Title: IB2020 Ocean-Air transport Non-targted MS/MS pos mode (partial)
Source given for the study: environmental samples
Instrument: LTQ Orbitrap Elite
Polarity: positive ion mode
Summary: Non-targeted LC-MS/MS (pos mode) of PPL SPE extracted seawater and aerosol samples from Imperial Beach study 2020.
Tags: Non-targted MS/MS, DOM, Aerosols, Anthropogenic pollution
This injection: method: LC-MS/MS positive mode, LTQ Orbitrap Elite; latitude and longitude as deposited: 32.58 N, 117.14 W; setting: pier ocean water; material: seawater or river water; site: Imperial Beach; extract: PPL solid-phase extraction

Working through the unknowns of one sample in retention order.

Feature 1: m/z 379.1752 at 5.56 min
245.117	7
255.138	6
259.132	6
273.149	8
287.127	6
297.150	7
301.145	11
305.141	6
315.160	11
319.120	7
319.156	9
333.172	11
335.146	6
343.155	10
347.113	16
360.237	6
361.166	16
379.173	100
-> The ion is C20H27O7+. This scan alone may not settle the call.

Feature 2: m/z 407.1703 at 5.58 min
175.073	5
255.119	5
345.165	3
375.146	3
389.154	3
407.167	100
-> The ion is C21H27O8+. This scan alone may not settle the call.

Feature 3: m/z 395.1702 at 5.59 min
188.909	6
229.122	6	C15H17O2+
257.117	8	C16H17O3+
271.132	8	C17H19O3+
275.126	6	C16H19O4+
285.112	6
299.127	8	C18H19O4+ loss of C2H8O4
303.124	7
317.138	10
331.153	9	C19H23O5+ loss of CH2O2 + H2O
335.151	10
349.167	8
351.142	6	C18H23O7+ loss of C2H4O
359.148	6	C20H23O6+ loss of 2 H2O
363.104	6
363.149	16
377.158	15	C20H25O7+ loss of H2O
395.166	100	C20H27O8+ (precursor)
-> Likely formula C20H26O8 ([M+H]+, ion C20H27O8+). Confidence 0.89.

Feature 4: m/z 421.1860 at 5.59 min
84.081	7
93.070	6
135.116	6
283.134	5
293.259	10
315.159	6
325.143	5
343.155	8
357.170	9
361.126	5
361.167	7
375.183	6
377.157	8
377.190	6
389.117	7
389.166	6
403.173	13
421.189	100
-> Neutral losses: H2O to 403.173, CH2O2 + H2O to 357.170. Fragments with one fitting formula: 135.116 C10H15+, 93.070 C7H9+, 84.081 C5H10N+.

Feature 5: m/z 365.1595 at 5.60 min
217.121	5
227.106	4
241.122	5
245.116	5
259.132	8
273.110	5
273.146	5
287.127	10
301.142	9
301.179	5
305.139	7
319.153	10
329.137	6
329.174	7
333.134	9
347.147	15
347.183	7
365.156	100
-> Neutral losses: H2O to 347.147, 2 H2O to 329.137, CH2O2 to 319.153, CH2O2 + H2O to 301.142. Ranked ion formulas (unconfirmed): C19H25O7+, score 0.86. Top candidate: [M+H]+ of C19H24O7. Assuming C19H25O7+: assigned ions: 347.147 C19H23O6+, 329.137 C19H21O5+, 319.153 C18H23O5+, 301.142 C18H21O4+, 287.127 C17H19O4+, 259.132 C16H19O3+, 245.116 C15H17O3+, 227.106 C15H15O2+, 217.121 C14H17O2+.

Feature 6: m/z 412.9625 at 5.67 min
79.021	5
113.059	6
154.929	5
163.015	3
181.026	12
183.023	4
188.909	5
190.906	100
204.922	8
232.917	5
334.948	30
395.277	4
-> Reads as inorganic or metal-containing ion. Confidence 0.80.

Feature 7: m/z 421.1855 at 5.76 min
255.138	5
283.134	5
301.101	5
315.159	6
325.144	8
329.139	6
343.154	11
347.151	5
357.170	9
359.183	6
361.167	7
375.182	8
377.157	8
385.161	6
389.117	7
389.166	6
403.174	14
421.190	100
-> Neutral losses: H2O to 403.174.

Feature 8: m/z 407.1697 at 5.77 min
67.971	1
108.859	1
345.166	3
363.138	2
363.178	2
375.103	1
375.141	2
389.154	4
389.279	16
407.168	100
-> The ion is C21H27O8+. This scan alone may not settle the call.

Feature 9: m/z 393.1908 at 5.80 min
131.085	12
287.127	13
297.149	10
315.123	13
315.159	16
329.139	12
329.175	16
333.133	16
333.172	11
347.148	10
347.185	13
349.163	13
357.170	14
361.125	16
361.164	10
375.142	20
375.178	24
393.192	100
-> Likely formula C21H28O7 ([M+H]+, ion C21H29O7+).

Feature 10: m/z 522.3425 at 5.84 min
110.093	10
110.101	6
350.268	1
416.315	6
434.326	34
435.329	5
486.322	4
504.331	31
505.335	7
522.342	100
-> Best ion formula, uncertain: C29H48NO7+.

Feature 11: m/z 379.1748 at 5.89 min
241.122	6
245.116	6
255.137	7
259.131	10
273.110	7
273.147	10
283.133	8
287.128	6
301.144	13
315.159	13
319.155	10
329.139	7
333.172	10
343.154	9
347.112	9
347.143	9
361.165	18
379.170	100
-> No confident match or formula.

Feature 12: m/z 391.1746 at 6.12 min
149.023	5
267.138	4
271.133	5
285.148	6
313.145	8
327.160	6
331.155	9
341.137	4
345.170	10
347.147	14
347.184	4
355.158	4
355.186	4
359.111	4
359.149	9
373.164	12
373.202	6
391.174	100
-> Likely formula C21H26O7 ([M+H]+, ion C21H27O7+).

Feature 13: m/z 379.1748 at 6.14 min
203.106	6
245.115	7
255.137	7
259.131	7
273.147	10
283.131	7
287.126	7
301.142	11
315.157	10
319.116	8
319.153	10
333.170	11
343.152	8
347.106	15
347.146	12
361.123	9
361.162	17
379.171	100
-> Neutral losses: H2O to 361.162, 2 H2O to 343.152, C2H4O2 to 319.153, CH2O2 + H2O to 315.157.

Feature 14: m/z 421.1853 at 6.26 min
189.090	4	C12H13O2+
283.132	4	C18H19O3+
297.147	7	C19H21O3+
311.127	4	C19H19O4+
315.162	4
325.142	4	C20H21O4+ loss of C2H8O4
329.138	5
343.153	8	C20H23O5+ loss of C2H6O3
357.168	5	C21H25O5+ loss of CH2O2 + H2O
359.182	6
361.164	8	C20H25O6+ loss of C2H4O2
375.181	5
377.154	5
377.193	5	C21H29O6+ loss of CO2
389.113	6
389.157	11	C21H25O7+ loss of CH4O
403.171	11
421.182	100	C22H29O8+ (precursor)
-> Likely formula C22H28O8 ([M+H]+, ion C22H29O8+). Confidence 0.87.

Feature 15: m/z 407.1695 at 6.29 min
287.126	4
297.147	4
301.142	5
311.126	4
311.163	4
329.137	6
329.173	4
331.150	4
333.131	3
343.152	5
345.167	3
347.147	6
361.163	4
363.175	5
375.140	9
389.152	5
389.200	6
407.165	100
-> Neutral losses: CH2O2 to 361.163, C2H4O2 to 347.147, CH2O2 + H2O to 343.152.

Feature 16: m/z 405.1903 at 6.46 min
281.153	4	C19H21O2+
285.147	5	C18H21O3+
299.163	6	C19H23O3+
313.143	6	C19H21O4+ loss of C3H8O3
327.158	7	C20H23O4+ loss of C2H6O3
341.174	5	C21H25O4+ loss of CH2O2 + H2O
345.133	5	C19H21O6+ loss of C3H8O
345.169	8
359.184	7	C21H27O5+ loss of CH2O2
361.160	7
369.168	5	C22H25O5+ loss of 2 H2O
373.123	6
373.164	7	C21H25O6+ loss of CH4O
387.140	6
387.178	12	C22H27O6+ loss of H2O
387.217	4
387.263	4
405.188	100	C22H29O7+ (precursor)
-> Likely formula C22H28O7 ([M+H]+, ion C22H29O7+). Confidence 0.89.

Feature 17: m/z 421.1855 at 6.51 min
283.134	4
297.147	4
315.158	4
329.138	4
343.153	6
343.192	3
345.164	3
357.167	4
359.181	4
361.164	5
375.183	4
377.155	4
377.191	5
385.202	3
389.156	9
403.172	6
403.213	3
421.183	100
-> Likely formula C22H28O8 ([M+H]+, ion C22H29O8+).

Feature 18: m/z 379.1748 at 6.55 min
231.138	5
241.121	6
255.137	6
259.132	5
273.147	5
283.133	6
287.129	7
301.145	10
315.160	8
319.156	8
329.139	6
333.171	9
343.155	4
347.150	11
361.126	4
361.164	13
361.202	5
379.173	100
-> The ion is C20H27O7+. This scan alone may not settle the call.

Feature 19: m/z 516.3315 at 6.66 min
121.064	1
127.039	1
135.080	1
184.073	2
266.175	20	C15H24NO3+
323.020	1
416.279	4
465.397	1
480.308	2	C30H42NO4+ loss of 2 H2O
498.214	2
498.320	47	C30H44NO5+ loss of H2O
516.327	100	C30H46NO6+ (precursor)
-> Likely formula C30H45NO6 ([M+H]+, ion C30H46NO6+). Confidence 0.88.

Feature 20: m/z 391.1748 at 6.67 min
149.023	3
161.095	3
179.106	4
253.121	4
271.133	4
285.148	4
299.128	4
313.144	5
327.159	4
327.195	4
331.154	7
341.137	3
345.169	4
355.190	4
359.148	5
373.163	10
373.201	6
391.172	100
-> Likely formula C21H26O7 ([M+H]+, ion C21H27O7+).

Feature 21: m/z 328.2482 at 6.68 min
95.085	4	C7H11+
98.096	4	C6H12N+
123.080	8	C8H11O+
135.117	2
140.107	24	C8H14NO+
141.091	25	C8H13O2+
153.127	3
158.117	100	C8H16NO2+
159.121	6
176.128	44	C8H18NO3+
177.132	2
310.238	4
311.221	12	C18H31O4+ loss of NH3
328.248	78	C18H34NO4+ (precursor)
-> [M+H]+ of C18H33NO4; probably CC(C)CC1NC(=O)CCCCCCCC(C)OC(=O)CC1O or a near isomer. Confidence 0.76.
Chance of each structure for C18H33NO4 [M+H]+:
  CC(C)CC1NC(=O)CCCCCCCC(C)OC(=O)CC1O 0.32
  something else 0.68

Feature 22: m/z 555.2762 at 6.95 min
123.117	5	C9H15+
126.021	100	C2H8NO3S+
165.163	7	C12H21+
250.111	5	C10H20NO4S+
259.241	19	C19H31+
264.126	11	C11H22NO4S+
277.252	44	C19H33O+
278.141	25	C12H24NO4S+
290.141	20	C13H24NO4S+
292.157	8	C13H26NO4S+
304.157	9	C14H26NO4S+
306.172	8	C14H28NO4S+
318.172	5	C15H28NO4S+
320.188	13	C15H30NO4S+
332.188	5	C16H30NO4S+
384.256	11	C21H38NO3S+
402.266	73	C21H40NO4S+
412.250	11	C22H38NO4S+
-> Likely formula C24H46N2O8S2 ([M+H]+, ion C24H47N2O8S2+). Confidence 0.75.

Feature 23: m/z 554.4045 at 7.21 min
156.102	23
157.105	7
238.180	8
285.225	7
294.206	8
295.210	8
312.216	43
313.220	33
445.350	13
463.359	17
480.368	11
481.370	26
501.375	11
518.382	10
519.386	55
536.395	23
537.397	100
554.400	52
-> Likely formula C31H55NO7 ([M+H]+, ion C31H56NO7+).

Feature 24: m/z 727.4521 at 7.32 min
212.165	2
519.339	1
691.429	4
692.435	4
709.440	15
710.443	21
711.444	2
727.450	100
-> Likely formula C41H62N2O9 ([M+H]+, ion C41H63N2O9+).

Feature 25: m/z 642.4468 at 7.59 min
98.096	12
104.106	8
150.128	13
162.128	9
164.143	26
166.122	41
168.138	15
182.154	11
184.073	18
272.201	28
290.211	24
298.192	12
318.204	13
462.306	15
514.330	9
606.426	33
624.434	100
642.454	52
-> Neutral losses: H2O to 624.434. Fragments with one fitting formula: 168.138 C10H18NO+, 150.128 C10H16N+, 104.106 C5H14NO+, 98.096 C6H12N+.
